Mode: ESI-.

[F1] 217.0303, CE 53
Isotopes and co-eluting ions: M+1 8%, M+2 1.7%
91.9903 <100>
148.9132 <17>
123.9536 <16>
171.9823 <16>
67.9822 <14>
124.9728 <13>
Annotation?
Likely inorganic or metal-containing ion. Elutes at 8.0 min.

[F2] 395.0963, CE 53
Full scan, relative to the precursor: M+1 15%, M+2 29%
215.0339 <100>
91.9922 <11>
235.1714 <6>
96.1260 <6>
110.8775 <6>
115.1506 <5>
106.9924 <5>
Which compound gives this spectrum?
Precursor loses C6H12O6 to 215.0339. Elutes at 9.3 min.

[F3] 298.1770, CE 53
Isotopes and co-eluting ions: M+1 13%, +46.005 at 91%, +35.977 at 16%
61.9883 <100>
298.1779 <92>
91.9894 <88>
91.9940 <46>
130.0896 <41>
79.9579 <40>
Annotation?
Tentative composition C14H24N3O4-. Another ion of the same compound would help confirm this. Elutes at 8.6 min.

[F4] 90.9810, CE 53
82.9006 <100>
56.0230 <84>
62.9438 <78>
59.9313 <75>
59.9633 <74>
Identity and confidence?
Likely inorganic or metal-containing ion. The spectrum may be mixed. Elutes at 6.1 min.

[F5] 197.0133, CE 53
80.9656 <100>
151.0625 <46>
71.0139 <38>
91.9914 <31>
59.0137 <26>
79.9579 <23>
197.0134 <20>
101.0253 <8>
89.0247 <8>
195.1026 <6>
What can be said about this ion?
Low-mass fragments fit 89.0247 C3H5O3-, 71.0139 C3H3O2-, 59.0137 C2H3O2-. The spectrum may be mixed. Elutes at 7.6 min.

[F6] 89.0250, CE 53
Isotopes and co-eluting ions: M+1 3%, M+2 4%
89.0251 <100> = C3H5O3- precursor
87.0095 <2>
71.0141 <2> = C3H3O2- loss of H2O
72.9932 <2> = C2HO3- loss of CH4
Best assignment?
Ion C3H5O3-, likely [M-H]- of C3H6O3; structure open. Elutes at 8.7 min.
Ranked candidates for C3H6O3 [M-H]-: Lactic acid, CC(O)C(=O)O: 24%; 1,1-dihydroxypropan-2-one, CC(=O)C(O)O: 8%; Dihydroxyacetone, O=C(CO)CO: 6%; prop-2-ene-1,1,2-triol, C=C(O)C(O)O: 5%; 3,3-dihydroxypropanal, O=CCC(O)O: 4%; other: 53%

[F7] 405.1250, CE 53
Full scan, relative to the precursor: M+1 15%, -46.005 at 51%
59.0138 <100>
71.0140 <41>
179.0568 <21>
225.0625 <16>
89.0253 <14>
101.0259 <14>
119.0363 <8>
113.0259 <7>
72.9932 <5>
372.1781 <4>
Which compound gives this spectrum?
Precursor loses C6H12O6 to 225.0625. Low-mass fragments fit 119.0363 C5H3N4-, 72.9932 C2HO3-, 71.0140 C3H3O2-, 59.0138 C2H3O2-. Elutes at 9.9 min.

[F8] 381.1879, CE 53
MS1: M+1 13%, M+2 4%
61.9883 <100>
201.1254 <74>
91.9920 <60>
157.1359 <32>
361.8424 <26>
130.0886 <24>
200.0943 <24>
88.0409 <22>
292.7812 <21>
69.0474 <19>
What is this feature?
Precursor loses C6H12O6 to 201.1254. Low-mass fragments fit 88.0409 C3H6NO2-. Elutes at 8.7 min.

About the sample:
Sample origin: Mus musculus
Mass spectrometer: Thermo Q Exactive Orbitrap
Preparation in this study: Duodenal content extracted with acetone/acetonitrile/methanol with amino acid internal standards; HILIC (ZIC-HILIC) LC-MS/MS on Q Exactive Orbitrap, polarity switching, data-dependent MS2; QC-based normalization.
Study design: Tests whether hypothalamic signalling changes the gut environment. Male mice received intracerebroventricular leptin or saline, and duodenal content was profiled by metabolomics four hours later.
Material: duodenum intestinal content
Treatment: vehicle (saline)
Time: 4 h after injection
Run details: treatment group: Vehicle
Study: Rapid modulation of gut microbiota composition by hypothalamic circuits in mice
